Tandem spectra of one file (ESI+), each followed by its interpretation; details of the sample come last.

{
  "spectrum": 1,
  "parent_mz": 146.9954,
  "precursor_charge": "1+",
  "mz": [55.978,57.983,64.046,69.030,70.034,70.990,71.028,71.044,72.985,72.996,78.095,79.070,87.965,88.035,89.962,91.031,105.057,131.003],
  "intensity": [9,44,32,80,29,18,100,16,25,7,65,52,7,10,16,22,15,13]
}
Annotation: Likely inorganic or metal-containing ion. This scan alone may not settle the call. Eluted at 33 s.

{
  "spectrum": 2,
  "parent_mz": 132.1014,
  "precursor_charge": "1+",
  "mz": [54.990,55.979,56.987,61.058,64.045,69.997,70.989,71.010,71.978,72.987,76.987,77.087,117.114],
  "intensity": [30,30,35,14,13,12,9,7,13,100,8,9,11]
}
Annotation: Ion formula C6H14NO2+; adduct and structure open. Some main peaks are unassigned, so the spectrum may be mixed. Eluted at 33 s.

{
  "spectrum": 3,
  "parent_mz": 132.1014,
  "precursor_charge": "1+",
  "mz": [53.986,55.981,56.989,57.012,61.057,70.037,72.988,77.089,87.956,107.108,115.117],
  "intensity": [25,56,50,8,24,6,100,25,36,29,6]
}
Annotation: Ion formula C6H14NO2+; adduct and structure open. Some main peaks are unassigned, so the spectrum may be mixed. Eluted at 36 s.

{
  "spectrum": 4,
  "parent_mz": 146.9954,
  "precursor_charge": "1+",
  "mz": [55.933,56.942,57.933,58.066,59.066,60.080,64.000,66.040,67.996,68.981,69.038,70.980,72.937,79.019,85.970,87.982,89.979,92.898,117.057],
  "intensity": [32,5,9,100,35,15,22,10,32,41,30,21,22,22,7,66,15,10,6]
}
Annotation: Likely inorganic or metal-containing ion. This scan alone may not settle the call. Eluted at 33 s.

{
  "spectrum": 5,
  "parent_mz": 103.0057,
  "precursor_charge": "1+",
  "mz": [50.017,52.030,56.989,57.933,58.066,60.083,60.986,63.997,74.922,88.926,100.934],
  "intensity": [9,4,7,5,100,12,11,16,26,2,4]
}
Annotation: Likely inorganic or metal-containing ion. This scan alone may not settle the call. Eluted at 35 s.

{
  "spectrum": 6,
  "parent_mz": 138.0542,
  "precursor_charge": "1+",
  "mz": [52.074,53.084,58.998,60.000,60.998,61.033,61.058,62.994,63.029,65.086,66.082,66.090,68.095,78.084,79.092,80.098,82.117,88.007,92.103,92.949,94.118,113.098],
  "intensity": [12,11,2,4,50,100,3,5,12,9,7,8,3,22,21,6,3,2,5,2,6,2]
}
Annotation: Ion formula C7H8NO2+; adduct and structure open. This scan alone may not settle the call. Some main peaks are unassigned, so the spectrum may be mixed. Eluted at 35 s.

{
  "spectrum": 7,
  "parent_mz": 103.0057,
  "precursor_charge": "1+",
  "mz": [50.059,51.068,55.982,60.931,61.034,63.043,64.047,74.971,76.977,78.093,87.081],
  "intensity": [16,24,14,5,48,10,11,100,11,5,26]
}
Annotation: Likely inorganic or metal-containing ion. This scan alone may not settle the call. Eluted at 34 s.

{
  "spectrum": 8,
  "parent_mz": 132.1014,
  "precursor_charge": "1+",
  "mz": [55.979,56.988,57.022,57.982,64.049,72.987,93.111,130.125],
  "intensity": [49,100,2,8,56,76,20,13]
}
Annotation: Ion formula C6H14NO2+; adduct and structure open. This scan alone may not settle the call. Some main peaks are unassigned, so the spectrum may be mixed. Eluted at 30 s.

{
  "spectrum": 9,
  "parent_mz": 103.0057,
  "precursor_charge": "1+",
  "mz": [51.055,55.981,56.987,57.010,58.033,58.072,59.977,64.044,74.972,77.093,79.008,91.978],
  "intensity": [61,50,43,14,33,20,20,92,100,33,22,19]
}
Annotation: Likely inorganic or metal-containing ion. This scan alone may not settle the call. Eluted at 33 s.

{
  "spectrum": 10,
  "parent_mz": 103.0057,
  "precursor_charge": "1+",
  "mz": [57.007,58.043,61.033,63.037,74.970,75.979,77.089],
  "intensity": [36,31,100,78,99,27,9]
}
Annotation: Likely inorganic or metal-containing ion. This scan alone may not settle the call. Eluted at 30 s.

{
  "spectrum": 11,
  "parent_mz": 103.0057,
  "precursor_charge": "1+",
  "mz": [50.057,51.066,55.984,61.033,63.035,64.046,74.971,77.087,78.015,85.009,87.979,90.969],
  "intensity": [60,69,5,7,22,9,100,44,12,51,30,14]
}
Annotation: Likely inorganic or metal-containing ion. This scan alone may not settle the call. Eluted at 31 s.

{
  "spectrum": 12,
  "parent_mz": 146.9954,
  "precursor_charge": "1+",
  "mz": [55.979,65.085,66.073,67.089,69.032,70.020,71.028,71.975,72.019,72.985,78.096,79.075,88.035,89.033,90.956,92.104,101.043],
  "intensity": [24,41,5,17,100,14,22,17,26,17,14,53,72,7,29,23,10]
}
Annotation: Likely inorganic or metal-containing ion. This scan alone may not settle the call. Eluted at 33 s.

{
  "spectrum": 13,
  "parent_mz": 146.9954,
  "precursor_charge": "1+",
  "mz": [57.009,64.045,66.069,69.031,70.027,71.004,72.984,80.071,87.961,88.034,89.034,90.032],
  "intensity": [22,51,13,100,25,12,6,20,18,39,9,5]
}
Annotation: Likely inorganic or metal-containing ion. This scan alone may not settle the call. Eluted at 34 s.

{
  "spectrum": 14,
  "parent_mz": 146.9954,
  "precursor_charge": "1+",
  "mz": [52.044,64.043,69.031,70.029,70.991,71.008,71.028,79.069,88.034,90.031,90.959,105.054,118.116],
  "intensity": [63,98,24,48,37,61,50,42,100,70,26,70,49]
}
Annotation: Likely inorganic or metal-containing ion. This scan alone may not settle the call. Eluted at 31 s.

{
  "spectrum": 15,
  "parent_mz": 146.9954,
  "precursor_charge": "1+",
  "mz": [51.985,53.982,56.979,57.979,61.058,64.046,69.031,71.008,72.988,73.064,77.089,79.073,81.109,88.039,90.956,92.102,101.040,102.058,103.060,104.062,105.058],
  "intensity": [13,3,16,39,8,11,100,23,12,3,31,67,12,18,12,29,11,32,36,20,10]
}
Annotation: Likely inorganic or metal-containing ion. This scan alone may not settle the call. Eluted at 34 s.

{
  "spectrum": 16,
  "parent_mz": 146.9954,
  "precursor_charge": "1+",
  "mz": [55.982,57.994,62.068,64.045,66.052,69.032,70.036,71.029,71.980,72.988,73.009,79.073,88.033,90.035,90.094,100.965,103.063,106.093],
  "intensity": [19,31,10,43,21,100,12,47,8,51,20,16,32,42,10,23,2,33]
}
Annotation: Likely inorganic or metal-containing ion. This scan alone may not settle the call. Eluted at 32 s.

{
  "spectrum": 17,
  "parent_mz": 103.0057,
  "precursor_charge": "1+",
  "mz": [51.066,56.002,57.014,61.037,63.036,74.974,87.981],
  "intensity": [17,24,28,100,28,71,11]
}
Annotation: Likely inorganic or metal-containing ion. This scan alone may not settle the call. Eluted at 34 s.

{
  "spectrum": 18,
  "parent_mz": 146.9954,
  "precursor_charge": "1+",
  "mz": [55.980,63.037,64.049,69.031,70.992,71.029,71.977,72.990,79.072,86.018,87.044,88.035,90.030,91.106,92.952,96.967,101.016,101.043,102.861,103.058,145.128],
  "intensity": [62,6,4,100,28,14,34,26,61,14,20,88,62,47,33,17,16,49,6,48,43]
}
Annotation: Likely inorganic or metal-containing ion. This scan alone may not settle the call. Eluted at 32 s.

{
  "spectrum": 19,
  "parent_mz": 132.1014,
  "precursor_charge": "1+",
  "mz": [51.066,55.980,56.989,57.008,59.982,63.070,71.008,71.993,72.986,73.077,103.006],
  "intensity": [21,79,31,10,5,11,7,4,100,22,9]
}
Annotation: Ion formula C6H14NO2+; adduct and structure open. Some main peaks are unassigned, so the spectrum may be mixed. Eluted at 34 s.

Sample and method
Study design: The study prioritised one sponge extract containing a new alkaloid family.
Method: UPLC-QTOF MS/MS, Agilent 6545
Run type: standard
Title: Marine Specimens Lab
